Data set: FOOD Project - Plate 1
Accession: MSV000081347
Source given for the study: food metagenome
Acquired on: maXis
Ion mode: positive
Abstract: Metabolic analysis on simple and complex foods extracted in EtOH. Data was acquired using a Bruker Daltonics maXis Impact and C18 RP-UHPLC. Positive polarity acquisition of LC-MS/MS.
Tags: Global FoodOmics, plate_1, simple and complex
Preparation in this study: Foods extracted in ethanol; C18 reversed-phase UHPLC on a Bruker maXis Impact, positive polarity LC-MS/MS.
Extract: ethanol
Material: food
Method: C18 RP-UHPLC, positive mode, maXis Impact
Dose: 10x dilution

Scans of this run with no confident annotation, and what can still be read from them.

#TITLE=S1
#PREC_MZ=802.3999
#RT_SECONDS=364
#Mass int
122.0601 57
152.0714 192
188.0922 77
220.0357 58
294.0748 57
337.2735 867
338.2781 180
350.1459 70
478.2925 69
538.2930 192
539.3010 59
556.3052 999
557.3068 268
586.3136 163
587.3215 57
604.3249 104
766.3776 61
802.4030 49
Low-mass fragments fit 152.0714 C8H10NO2+, 122.0601 C7H8NO+. Formula: undetermined. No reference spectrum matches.

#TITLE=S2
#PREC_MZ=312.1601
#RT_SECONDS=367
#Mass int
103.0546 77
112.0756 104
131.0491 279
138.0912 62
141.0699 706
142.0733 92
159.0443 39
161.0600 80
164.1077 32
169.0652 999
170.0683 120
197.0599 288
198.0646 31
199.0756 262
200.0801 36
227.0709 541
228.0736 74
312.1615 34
Fragment formulas: 227.0709 C14H11O3+, 169.0652 C12H9O+, 141.0699 C11H9+. [M+H]+ of C19H21NO3, probably Piperettine, O=C(C=CC=CC=Cc1ccc2c(c1)OCO2)N1CCCCC1. Class: Benzodioxoles. (p = 0.71).
Structure candidates for C19H21NO3 [M+H]+, most likely first: Piperettine, O=C(C=CC=CC=Cc1ccc2c(c1)OCO2)N1CCCCC1: 71% | not listed: 29%

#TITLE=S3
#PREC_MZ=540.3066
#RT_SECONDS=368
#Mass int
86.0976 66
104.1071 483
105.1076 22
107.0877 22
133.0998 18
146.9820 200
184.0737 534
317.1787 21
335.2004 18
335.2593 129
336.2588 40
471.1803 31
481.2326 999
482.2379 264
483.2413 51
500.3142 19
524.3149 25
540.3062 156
Precursor loses C3H9N to 481.2326. Fragment formulas: 481.2326 C23H39NaO7P+, 335.2593 C21H35O3+, 146.9820 C2H5NaO4P+, 104.1071 C5H14NO+. Likely formula C26H48NO7P ([M+Na]+, ion C26H48NNaO7P+). Class: Glycerophospholipids. (p = 0.95)

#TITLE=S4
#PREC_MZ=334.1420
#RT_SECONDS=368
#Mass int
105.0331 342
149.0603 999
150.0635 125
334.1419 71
[M+Na]+ of C19H21NO3; best candidate, uncertain: Piperettine, O=C(C=CC=CC=Cc1ccc2c(c1)OCO2)N1CCCCC1. Class: Benzodioxoles. Another ion of the same compound would help confirm this. (p = 0.62)

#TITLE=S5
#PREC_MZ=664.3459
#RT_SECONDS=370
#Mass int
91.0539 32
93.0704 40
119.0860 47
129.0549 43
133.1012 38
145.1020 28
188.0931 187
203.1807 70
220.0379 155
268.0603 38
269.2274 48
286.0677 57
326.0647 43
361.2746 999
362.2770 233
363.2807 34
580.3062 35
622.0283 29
Peaks explained: 361.2746 C23H37O3+, 269.2274 C20H29+, 220.0379 C7H11NO5P+, 203.1807 C15H23+. Likely formula C31H54NO12P ([M+H]+, ion C31H55NO12P+). (p = 0.87).
Structure candidates for C31H54NO12P [M+H]+, most likely first: CCCCCC=CCC=CCC=CCC=CCCCC(=O)OC(CO)COP(=O)(O)OCCNCC1(O)OCC(O)C(O)C1O (in silico): 15% | CCCCCC=CCC=CCC=CCC=CCCCC(=O)OCC(O)COP(=O)(O)OCCNCC1(O)OCC(O)C(O)C1O (in silico): 6% | not listed: 79%

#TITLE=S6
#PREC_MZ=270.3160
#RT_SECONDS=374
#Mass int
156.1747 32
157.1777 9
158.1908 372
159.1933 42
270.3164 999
[M]+ of C18H40N, probably Dimethyldioctylammonium, CCCCCCCC[N+](C)(C)CCCCCCCC. Class: Organonitrogen compounds. (p = 0.83).
Structure candidates for C18H40N [M]+, most likely first: Dimethyldioctylammonium, CCCCCCCC[N+](C)(C)CCCCCCCC: 83% | not listed: 17%

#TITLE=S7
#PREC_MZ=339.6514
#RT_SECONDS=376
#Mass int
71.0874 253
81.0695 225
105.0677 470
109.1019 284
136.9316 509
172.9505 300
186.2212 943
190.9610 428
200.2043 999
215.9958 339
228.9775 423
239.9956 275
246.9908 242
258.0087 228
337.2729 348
Low-mass fragments fit 109.1019 C8H13+, 81.0695 C6H9+. Formula: undetermined. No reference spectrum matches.

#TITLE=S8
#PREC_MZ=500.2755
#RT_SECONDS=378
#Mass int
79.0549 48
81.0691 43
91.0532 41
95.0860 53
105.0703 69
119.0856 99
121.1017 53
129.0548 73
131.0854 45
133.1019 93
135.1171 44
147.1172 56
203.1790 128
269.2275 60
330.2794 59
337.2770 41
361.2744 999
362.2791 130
Tentatively the lipid LPE 18:2 (C23H44NO7P, [M+Na]+). This spectrum alone may not be enough to confirm it. (p = 0.58)

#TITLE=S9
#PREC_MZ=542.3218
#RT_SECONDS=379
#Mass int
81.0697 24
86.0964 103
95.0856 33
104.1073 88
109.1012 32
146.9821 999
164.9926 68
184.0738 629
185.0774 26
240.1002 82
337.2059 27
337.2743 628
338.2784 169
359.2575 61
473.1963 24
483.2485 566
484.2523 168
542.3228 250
Precursor loses C3H9N to 483.2485. Assigned ions: 337.2743 C21H37O3+, 146.9821 C2H5NaO4P+. Likely formula C26H50NO7P ([M+Na]+, ion C26H50NNaO7P+). Class: Glycerophospholipids. (p = 0.98)

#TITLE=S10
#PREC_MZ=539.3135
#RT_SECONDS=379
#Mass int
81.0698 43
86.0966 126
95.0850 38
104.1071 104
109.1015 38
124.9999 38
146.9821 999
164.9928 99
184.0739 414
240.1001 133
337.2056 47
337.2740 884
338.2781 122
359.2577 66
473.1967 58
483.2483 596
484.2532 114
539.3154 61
Low-mass fragments fit 104.1071 C5H14NO+, 86.0966 C5H12N+. Formula: undetermined. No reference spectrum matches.

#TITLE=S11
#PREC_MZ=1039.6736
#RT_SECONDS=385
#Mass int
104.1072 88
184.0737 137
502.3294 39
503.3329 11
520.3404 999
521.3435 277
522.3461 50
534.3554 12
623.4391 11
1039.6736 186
Main product ions: 184.0737 C5H15NO4P+, 104.1072 C5H14NO+. Best ion formula, uncertain: C52H101N2O14P2+. Much of the strong signal is not assigned to this ion.

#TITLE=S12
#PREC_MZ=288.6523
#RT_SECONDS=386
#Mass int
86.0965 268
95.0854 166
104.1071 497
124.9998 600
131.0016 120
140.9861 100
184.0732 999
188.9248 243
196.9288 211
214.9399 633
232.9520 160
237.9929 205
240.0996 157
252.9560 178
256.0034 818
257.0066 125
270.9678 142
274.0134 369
Low-mass fragments fit 86.0965 C5H12N+. Formula: undetermined. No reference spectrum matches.

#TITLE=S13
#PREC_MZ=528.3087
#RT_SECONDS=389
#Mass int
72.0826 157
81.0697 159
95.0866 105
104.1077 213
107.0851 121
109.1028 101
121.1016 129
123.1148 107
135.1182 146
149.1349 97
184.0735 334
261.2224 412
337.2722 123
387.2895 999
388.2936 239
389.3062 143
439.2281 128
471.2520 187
Precursor loses C2H8NO4P to 387.2895. Best ion formula, uncertain: C25H48NNaO7P+. Class: Glycerophospholipids. Another ion of the same compound would help confirm this. (p = 0.86)

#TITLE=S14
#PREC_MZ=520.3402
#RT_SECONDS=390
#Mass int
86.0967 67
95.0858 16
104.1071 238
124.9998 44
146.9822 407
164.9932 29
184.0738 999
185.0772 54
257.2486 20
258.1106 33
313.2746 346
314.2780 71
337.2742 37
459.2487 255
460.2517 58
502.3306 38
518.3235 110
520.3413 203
Main product ions: 313.2746 C19H37O3+, 184.0738 C5H15NO4P+, 104.1071 C5H14NO+. Tentatively the lipid LPC 18:2 (C26H50NO7P, [M+H]+). (p = 0.54)

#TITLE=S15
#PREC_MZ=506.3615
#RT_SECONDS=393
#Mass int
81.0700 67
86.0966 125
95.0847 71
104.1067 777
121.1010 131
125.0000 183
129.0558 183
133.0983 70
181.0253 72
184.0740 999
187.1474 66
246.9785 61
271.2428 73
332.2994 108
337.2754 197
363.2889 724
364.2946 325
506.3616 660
Assigned ions: 363.2889 C23H39O3+, 337.2754 C21H37O3+, 184.0740 C5H15NO4P+, 129.0558 C6H9O3+, 125.0000 C2H6O4P+, 104.1067 C5H14NO+. Tentatively the lipid LPC O-18:2 (C26H52NO6P, [M+H]+). (p = 0.65)

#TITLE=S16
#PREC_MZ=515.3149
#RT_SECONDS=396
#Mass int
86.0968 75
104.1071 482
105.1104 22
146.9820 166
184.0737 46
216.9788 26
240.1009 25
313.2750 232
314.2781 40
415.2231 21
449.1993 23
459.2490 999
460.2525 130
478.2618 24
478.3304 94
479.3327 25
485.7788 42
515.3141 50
Low-mass fragments fit 104.1071 C5H14NO+, 86.0968 C5H12N+. Formula: undetermined. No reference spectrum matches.

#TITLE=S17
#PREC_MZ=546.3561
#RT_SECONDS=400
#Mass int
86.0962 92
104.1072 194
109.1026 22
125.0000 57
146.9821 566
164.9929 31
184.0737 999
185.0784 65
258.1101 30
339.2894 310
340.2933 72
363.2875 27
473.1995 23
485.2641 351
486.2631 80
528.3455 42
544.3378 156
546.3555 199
Likely formula C28H52NO7P ([M+H]+, ion C28H53NO7P+). Class: Glycerophospholipids. (p = 0.84)

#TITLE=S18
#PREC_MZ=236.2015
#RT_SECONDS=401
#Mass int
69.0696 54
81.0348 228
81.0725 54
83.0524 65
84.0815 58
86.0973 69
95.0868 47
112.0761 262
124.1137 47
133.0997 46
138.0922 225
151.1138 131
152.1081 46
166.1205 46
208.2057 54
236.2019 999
Precursor loses CO to 208.2057. Low-mass fragments fit 138.0922 C8H12NO+, 112.0761 C6H10NO+, 84.0815 C5H10N+, 69.0696 C5H9+. Formula: undetermined. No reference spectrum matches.

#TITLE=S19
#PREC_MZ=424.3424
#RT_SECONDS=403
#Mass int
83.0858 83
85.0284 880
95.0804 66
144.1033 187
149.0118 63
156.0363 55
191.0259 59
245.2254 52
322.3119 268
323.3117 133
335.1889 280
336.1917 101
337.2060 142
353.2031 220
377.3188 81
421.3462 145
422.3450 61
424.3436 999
Composition C25H46NO4+; not identified further.

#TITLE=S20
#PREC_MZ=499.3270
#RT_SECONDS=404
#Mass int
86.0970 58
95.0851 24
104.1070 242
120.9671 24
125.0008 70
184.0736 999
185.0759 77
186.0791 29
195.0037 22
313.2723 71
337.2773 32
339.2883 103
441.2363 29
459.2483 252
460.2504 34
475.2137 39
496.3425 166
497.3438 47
Low-mass fragments fit 104.1070 C5H14NO+, 86.0970 C5H12N+. Formula: undetermined. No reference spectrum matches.

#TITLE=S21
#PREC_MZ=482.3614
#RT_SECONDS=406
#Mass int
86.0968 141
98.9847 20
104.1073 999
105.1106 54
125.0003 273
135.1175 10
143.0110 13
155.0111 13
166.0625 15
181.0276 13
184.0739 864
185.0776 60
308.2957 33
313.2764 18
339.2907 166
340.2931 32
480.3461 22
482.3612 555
Main product ions: 184.0739 C5H15NO4P+, 125.0003 C2H6O4P+, 104.1073 C5H14NO+. Probably LPC O-16:0, C24H52NO6P, as [M+H]+. (p = 0.75)

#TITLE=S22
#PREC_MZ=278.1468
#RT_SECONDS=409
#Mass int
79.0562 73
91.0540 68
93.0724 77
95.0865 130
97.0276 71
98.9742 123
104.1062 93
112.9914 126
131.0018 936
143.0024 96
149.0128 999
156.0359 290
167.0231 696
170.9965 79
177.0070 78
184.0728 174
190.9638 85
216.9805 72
Low-mass fragments fit 91.0540 C7H7+. Formula: undetermined. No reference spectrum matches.

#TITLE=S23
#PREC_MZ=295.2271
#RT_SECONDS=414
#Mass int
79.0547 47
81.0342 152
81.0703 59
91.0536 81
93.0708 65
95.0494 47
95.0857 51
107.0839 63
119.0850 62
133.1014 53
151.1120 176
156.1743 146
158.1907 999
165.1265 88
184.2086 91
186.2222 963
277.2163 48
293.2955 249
Composition C18H31O3+; not identified further. This scan alone may not settle the call. Much of the strong signal is not assigned to this ion.

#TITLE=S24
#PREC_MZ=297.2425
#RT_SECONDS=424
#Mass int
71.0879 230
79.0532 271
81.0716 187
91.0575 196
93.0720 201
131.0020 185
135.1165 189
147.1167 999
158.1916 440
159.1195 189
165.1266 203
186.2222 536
Composition C18H33O3+; not identified further. Much of the strong signal is not assigned to this ion.

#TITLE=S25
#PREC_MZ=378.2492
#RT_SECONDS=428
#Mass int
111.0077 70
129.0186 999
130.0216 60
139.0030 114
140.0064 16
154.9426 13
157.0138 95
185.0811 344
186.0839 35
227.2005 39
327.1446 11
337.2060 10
Assigned ions: 185.0811 C9H13O4+, 157.0138 C6H5O5+, 129.0186 C5H5O4+, 111.0077 C5H3O3+. [M+NH4]+ of C18H32O7; best candidate, uncertain: Tributyl citrate, CCCCOC(=O)CC(O)(CC(=O)OCCCC)C(=O)OCCCC. (p = 0.57).
Structure candidates for C18H32O7 [M+NH4]+, most likely first: Tributyl citrate, CCCCOC(=O)CC(O)(CC(=O)OCCCC)C(=O)OCCCC: 57% | dibutyl 2-(1-butylperoxyethenyl)-2-hydroxybutanedioate, C=C(OOCCCC)C(O)(CC(=O)OCCCC)C(=O)OCCCC: 13% | tris(2-methylpropyl) 2-hydroxypropane-1,2,3-tricarboxylate, CC(C)COC(=O)CC(O)(CC(=O)OCC(C)C)C(=O)OCC(C)C: 9% | CCCCOC(=O)CC(O)(CC(=O)OCC(C)C)C(=O)OCC(C)C: 4% | not listed: 17%
